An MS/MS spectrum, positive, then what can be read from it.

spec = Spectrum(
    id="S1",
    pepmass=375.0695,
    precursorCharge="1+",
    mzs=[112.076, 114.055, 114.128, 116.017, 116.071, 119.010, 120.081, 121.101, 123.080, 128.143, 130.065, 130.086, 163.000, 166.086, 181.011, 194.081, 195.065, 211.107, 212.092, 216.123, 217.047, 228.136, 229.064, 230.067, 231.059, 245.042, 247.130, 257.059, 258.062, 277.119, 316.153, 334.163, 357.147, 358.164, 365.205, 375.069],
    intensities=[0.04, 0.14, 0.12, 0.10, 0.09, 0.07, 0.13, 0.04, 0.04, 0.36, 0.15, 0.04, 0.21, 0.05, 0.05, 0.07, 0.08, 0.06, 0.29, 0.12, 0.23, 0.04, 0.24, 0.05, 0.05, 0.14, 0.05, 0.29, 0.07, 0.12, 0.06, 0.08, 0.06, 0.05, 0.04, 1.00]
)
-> Small ions: 130.065 C9H8N+, 128.143 C8H18N+, 114.055 C5H8NO2+. Commonly read as 130.065 (indole methylene), though other structures fit. Retention time: 3.6 min.

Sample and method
Source: Streptomyces sp.
Acquired on: Q Exactive
Preparation in this study: Strains grown 14 days at 28 C on solid ISP-2 in 96-deep-well plates, extracted with methanol by sonication, dried, redissolved in 50% methanol. Kinetex C18 UHPLC, Q Exactive, positive mode DDA.
Run details: medium: ISP-2 agar; extract: methanol; material: culture extract; time: 14 days; method: C18 reversed phase, positive mode DDA, Q Exactive
Project: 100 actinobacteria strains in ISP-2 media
Tags: Streptomyces, Natural Products, Actinobacteria
